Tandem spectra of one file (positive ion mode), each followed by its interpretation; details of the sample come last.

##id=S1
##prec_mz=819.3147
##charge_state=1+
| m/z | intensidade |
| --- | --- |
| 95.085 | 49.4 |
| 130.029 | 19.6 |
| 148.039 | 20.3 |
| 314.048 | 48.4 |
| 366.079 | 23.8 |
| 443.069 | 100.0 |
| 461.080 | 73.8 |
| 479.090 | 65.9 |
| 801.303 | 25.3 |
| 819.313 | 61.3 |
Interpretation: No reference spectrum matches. No formula scored well. Precursor loses H2O to 801.303. Small ions: 95.085 C7H11+. It comes off at 6.1 min.

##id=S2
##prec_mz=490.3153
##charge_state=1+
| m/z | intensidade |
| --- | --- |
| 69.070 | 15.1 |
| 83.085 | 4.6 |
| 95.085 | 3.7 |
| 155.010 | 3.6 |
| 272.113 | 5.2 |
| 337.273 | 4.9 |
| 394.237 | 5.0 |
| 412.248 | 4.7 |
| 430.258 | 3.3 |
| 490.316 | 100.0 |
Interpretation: Best ion formula, uncertain: C28H44NO6+. Estimated probability 0.78. It comes off at 6.1 min.
Fragment ions: m/z 69.070 C5H9+ | m/z 83.085 C6H11+ | m/z 95.085 C7H11+ | m/z 272.113 C12H18NO6+ | m/z 337.273 C21H37O3+ | m/z 394.237 C25H32NO3+ | m/z 412.248 C25H34NO4+ | m/z 430.258 C25H36NO5+ | m/z 490.316 C28H44NO6+ precursor

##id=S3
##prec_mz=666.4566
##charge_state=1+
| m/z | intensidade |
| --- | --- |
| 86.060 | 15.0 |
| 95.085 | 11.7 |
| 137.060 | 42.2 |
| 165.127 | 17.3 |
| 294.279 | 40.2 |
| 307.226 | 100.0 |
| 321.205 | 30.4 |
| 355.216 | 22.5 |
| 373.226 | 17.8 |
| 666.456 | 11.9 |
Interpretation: Best ion formula, uncertain: C37H64NO9+. Estimated probability 0.80. It comes off at 6.2 min.
Fragment ions: m/z 86.060 C4H8NO+ | m/z 95.085 C7H11+ | m/z 137.060 C8H9O2+ | m/z 165.127 C11H17O+ | m/z 294.279 C19H36NO+ | m/z 307.226 C19H31O3+ | m/z 321.205 C19H29O4+ | m/z 666.456 C37H64NO9+ precursor

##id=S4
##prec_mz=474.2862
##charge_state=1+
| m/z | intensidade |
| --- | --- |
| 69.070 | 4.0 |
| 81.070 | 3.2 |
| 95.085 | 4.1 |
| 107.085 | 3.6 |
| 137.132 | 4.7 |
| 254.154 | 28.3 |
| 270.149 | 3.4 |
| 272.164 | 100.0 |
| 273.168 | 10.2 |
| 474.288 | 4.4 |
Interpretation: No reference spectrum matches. No formula scored well. It comes off at 6.4 min.

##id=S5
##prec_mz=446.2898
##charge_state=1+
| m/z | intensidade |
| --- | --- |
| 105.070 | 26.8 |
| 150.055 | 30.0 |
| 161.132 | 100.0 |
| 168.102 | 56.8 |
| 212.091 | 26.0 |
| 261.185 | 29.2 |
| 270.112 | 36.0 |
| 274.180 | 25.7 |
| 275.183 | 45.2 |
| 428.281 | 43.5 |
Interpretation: Ion C26H40NO5+, likely [M+H]+ of C26H39NO5; structure open. Estimated probability 0.90. It comes off at 6.4 min.
Fragment ions: m/z 105.070 C8H9+ | m/z 150.055 C8H8NO2+ | m/z 161.132 C12H17+ | m/z 168.102 C9H14NO2+ | m/z 212.091 C10H14NO4+ | m/z 261.185 C17H25O2+ | m/z 274.180 C17H24NO2+

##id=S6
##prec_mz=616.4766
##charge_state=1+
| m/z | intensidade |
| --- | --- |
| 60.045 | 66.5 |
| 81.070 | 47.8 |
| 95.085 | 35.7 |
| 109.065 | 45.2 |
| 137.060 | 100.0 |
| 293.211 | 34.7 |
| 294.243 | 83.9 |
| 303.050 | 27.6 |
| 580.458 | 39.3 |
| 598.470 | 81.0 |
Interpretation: Best ion formula, uncertain: C34H66NO8+. Estimated probability 0.83. It comes off at 6.6 min.
Fragment ions: m/z 81.070 C6H9+ | m/z 95.085 C7H11+ | m/z 109.065 C7H9O+ | m/z 137.060 C8H9O2+ | m/z 293.211 C18H29O3+ | m/z 294.243 C18H32NO2+ | m/z 580.458 C34H62NO6+

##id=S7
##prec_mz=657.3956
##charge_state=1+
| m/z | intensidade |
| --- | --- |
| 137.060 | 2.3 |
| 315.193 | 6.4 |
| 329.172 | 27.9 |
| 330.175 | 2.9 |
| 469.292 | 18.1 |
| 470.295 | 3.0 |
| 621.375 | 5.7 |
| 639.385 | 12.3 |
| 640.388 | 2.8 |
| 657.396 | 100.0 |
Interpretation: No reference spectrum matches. No formula scored well. Precursor loses H2O to 639.385, 2 H2O to 621.375. Small ions: 137.060 C8H9O2+. It comes off at 6.6 min.

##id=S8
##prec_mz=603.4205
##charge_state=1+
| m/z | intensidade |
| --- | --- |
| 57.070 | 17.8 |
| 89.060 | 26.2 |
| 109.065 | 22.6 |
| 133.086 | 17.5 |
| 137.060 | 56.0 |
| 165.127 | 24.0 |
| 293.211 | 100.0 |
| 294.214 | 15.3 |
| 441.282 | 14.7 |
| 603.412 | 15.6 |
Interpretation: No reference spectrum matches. Formula candidates: C31H59N2O9+, score 0.59. The first would be C31H55NO9 as [M+NH4]+. Under C31H59N2O9+: peaks explained: 441.282 C19H41N2O9+, 293.211 C18H29O3+, 165.127 C11H17O+, 137.060 C8H9O2+, 109.065 C7H9O+, 57.070 C4H9+. It comes off at 6.6 min.

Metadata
Organism or sample type: Alternaria
MS platform: Q Exactive
Material: fungal culture extract
Method: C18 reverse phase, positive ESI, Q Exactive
Time: 3 weeks
Extract: ethyl acetate
Study: Chemical and Genetic Fungal Diversity
Accession: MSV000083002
